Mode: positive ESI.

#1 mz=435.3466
86.0995 6
95.0770 6
109.0596 6
109.1020 6
123.0439 100 C7H7O2+
124.0450 12
137.0546 11
220.2326 6
267.1648 6
345.0907 6
347.3080 6
362.3263 6
389.3434 11
399.3166 9
416.3356 7
417.3357 84 C27H45O3+ (loss of H2O)
418.3037 9
418.3409 22
432.3510 7
433.3003 7
433.3388 21
435.3471 93 C27H47O4+ precursor
Result: Likely formula C27H46O4 ([M+H]+, ion C27H47O4+). Estimated probability 0.82. RT 590 s.

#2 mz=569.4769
97.1013 17 C7H13+
109.0988 17
121.1021 10
125.1307 15
133.1016 11 C10H13+
137.0949 12 C9H13O+
147.1161 19 C11H15+
149.1320 10 C11H17+
153.1258 12 C10H17O+
217.1961 28
235.2025 44
245.2253 11 C18H29+
253.2155 100 C16H29O2+
254.2161 14
263.2350 19 C18H31O+
271.2250 92 C16H31O3+
272.2269 17
281.2460 95 C18H33O2+
282.2488 13
299.2565 89 C18H35O3+
300.2602 12
569.4773 18 C34H65O6+ precursor
Result: Best ion formula, uncertain: C34H65O6+. Estimated probability 0.69. RT 592 s.

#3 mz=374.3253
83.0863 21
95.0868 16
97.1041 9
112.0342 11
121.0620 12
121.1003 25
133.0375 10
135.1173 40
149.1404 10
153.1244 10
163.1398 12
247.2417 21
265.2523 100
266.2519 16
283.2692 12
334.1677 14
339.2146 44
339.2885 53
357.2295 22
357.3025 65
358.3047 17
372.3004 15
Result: The ion is C21H44NO4+. This scan alone may not settle the call. RT 576 s.

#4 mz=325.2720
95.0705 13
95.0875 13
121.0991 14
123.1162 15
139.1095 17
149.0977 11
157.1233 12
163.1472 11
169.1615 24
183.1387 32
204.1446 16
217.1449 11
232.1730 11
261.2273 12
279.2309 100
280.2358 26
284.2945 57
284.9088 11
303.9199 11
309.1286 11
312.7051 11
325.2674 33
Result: The ion is C20H37O3+. This scan alone may not settle the call. Some main peaks are unassigned, so the spectrum may be mixed. RT 594 s.

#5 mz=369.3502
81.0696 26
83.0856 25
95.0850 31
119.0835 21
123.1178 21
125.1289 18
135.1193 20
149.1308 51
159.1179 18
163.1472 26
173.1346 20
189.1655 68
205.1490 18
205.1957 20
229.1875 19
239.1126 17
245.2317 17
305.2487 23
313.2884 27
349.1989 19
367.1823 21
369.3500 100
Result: Best ion formula, uncertain: C27H45+. This scan alone may not settle the call. RT 594 s.

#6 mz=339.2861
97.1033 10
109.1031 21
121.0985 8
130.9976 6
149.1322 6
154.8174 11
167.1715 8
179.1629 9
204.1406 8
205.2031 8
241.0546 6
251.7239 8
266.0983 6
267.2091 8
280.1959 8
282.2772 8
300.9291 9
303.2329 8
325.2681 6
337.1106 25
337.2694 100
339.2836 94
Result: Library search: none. No confident formula. RT 595 s.

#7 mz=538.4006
89.0258 3
119.0873 4
125.1331 3
133.1016 2
135.1139 6
137.0637 3
142.0257 100 C2H9NO4P+
143.0310 3
147.1154 5 C11H15+
149.1339 3
155.0090 4
175.1433 5
243.2128 3
271.2409 4 C20H31+
299.2705 4
389.3438 3
397.3790 38 C29H49+
398.3886 11
409.3506 5
536.2668 4
536.4484 8
538.3940 7 C31H57NO4P+ precursor
Result: Likely formula C31H56NO4P ([M+H]+, ion C31H57NO4P+). Likely class: Steroids and steroid derivatives. Estimated probability 0.73. RT 588 s.
Possible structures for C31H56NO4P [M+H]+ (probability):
- CCC(CCC(C)C1CCC2C3CC=C4CC(OP(=O)(O)OCCN)CCC4(C)C3CCC12C)C(C)C: 0.30
- something else: 0.70

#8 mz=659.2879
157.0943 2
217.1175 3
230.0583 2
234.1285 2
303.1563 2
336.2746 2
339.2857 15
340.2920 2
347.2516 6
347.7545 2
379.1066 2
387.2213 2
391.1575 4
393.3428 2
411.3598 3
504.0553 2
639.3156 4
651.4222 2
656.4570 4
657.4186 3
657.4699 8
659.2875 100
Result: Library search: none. No confident formula. RT 595 s.

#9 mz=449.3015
81.0704 5 C6H9+
83.0842 4 C6H11+
95.0848 9 C7H11+
97.1007 5 C7H13+
98.9839 12 H4O4P+
109.1002 6 C8H13+
116.9931 4
119.0832 3
121.0969 3
127.0146 7 C2H8O4P+
135.1158 5 C10H15+
137.0573 4
155.0097 64 C3H8O5P+
183.0411 100 C5H12O5P+
184.0450 4
201.0518 23 C5H14O6P+
305.2784 5
409.3430 11
411.2937 3
447.2773 7
447.3842 3
449.3023 29 C23H46O6P+ precursor
Result: Best ion formula, uncertain: C23H46O6P+. Estimated probability 0.58. RT 577 s.
Possible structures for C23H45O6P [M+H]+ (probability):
- CCCCCC=CCC=CCCCCCCCCOCC(O)COP(=O)(O)OCC (in silico): 0.10
- CCCCCCCCC=CCCCCCCCC1OCC(COP(=O)(OC)OC)O1: 0.05
- something else: 0.85

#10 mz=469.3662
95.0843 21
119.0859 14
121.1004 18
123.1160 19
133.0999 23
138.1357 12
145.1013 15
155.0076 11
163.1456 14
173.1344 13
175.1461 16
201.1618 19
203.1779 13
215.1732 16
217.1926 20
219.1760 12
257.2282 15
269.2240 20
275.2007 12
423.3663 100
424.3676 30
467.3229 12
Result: The ion is C31H49O3+. RT 575 s.

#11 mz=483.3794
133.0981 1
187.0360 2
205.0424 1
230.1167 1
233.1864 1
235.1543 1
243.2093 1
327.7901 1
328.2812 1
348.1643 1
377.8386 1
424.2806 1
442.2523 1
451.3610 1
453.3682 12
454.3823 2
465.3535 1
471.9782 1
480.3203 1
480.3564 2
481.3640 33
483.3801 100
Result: Best ion formula, uncertain: C30H52NaO3+. This scan alone may not settle the call. RT 576 s.

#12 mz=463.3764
83.0865 4
95.0869 3
121.0980 3
123.0460 3
149.0957 6 C10H13O+
163.1103 5 C11H15O+
165.0899 49 C10H13O2+
166.0913 4
177.0910 9 C11H13O2+
191.1060 7 C12H15O2+
202.1233 3
203.1060 6 C13H15O2+
205.1203 7 C13H17O2+
231.1365 5 C15H19O2+
301.2122 3
345.2804 3
407.2348 3
427.3555 100 C29H47O2+ (loss of 2 H2O)
428.3589 25
429.3648 4
445.3682 9 C29H49O3+ (loss of H2O)
446.3706 3
Result: Tentatively Cc1c(C)c2c(c(C)c1O)CCC(C)(CCCC(C)CCCC(C)(O)CCCC(C)(C)O)O2 or a related isomer (C29H50O4, [M+H]+). Estimated probability 0.51. RT 586 s.
Possible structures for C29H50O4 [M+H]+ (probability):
- Cc1c(C)c2c(c(C)c1O)CCC(C)(CCCC(C)CCCC(C)(O)CCCC(C)(C)O)O2: 0.37
- CC1=C(C)C(=O)C(CCC(C)(O)CCCC(C)CCCC(C)CCCC(C)(C)O)=C(C)C1=O: 0.10
- Cc1c(C)c2c(c(C)c1O)CCC(C)(CCCC(C)CC(O)CC(C)CCCC(C)(C)O)O2: 0.09
- Cc1c(C)c2c(c(C)c1O)CC(O)C(C)(CCCC(C)CCCC(C)CCCC(C)CO)O2 (in silico): 0.04
- something else: 0.40

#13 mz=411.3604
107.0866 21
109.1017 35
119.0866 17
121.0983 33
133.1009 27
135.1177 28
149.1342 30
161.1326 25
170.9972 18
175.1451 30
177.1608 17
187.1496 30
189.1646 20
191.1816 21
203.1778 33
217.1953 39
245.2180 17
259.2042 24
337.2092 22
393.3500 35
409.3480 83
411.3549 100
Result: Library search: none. No confident formula. Precursor loses H2O to 393.3500. Low-mass fragments fit 161.1326 C12H17+, 133.1009 C10H13+, 109.1017 C8H13+. RT 586 s.

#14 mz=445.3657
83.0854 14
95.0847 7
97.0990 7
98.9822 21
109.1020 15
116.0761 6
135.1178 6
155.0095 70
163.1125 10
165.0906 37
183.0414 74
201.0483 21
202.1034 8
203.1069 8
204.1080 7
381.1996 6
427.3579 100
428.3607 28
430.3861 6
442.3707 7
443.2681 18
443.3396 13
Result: The ion is C29H49O3+. RT 589 s.

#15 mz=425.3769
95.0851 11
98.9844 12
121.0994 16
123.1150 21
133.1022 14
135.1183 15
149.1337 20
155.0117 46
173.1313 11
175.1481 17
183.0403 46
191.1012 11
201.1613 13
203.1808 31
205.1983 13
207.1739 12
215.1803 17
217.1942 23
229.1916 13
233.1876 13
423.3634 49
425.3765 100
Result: The ion is C30H49O+. This scan alone may not settle the call. RT 593 s.

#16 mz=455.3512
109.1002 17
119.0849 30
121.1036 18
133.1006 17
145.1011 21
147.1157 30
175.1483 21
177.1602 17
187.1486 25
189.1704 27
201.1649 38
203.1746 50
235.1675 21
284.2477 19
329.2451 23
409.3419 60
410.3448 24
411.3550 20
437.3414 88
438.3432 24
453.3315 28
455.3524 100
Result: Likely formula C30H46O3 ([M+H]+, ion C30H47O3+). RT 582 s.

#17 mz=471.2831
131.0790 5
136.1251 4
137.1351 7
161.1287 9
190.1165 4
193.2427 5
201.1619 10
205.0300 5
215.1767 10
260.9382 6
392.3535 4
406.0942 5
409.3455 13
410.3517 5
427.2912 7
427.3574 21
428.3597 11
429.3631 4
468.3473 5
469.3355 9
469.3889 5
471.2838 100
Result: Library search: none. No confident formula. Precursor loses CO2 to 427.2912. RT 585 s.

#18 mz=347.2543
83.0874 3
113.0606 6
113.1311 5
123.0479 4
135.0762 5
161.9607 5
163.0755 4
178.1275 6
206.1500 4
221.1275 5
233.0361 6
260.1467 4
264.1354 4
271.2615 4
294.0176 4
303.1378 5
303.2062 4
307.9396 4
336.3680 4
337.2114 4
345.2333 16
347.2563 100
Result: Best ion formula, uncertain: C20H36NaO3+. Another ion of the same compound would help confirm this. RT 587 s.

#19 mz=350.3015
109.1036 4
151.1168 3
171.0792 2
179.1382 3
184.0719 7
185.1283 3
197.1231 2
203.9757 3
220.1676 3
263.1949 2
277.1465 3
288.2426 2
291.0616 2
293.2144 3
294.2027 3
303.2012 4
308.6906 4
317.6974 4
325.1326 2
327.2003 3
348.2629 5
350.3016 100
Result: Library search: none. No confident formula. RT 581 s.

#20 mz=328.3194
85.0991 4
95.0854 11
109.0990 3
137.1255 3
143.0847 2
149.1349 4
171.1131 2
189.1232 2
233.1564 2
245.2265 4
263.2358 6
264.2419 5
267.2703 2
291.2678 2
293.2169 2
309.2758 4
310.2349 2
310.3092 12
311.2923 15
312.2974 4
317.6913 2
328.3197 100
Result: Tentatively NAE 18:0, CCCCCCCCCCCCCCCCCC(=O)NCCO or a related isomer (C20H41NO2, [M+H]+). RT 579 s.

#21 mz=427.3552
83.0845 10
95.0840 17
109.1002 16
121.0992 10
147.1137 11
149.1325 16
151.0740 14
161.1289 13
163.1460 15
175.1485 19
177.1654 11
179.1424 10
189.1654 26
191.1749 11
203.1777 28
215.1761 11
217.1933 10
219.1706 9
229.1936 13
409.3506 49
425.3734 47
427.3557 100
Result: The ion is C29H47O2+. This scan alone may not settle the call. RT 595 s.

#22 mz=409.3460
107.0863 5
109.1016 13 C8H13+
133.0989 5
135.1160 8 C10H15+
147.1167 10 C11H15+
159.1161 7 C12H15+
161.1339 6
163.1101 6 C11H15O+
163.1477 7 C12H19+
173.1280 7
175.1464 12 C13H19+
177.1636 8 C13H21+
187.1472 7 C14H19+
201.1632 14 C15H21+
203.1807 5
219.1740 9 C15H23O+
241.1896 6
245.1911 19
259.2058 9 C18H27O+
313.2469 6
391.3340 8 C29H43+ (loss of H2O)
409.3444 100 C29H45O+ precursor
Result: The ion is C29H45O+. Estimated probability 0.97. RT 582 s.
Possible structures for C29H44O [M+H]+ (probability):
- 24-Norursa-3,12-dien-11-one, CC1=CCCC2(C)C1CCC1(C)C2C(=O)C=C2C3C(C)C(C)CCC3(C)CCC21C: 0.08
- CC1(C)C=C2C(=CCC3(C)C2CCC2C4(C)CCC(=O)C(C)(C)C4CCC23C)CC1: 0.07
- something else: 0.85

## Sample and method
Organism: Mus musculus
MS platform: Bruker impact HD (Q-TOF)
Preparation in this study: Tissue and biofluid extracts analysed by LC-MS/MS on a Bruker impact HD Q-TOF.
Time: embryonic day 17.5
Treatment: saline (vehicle control)
Material: feces
Title: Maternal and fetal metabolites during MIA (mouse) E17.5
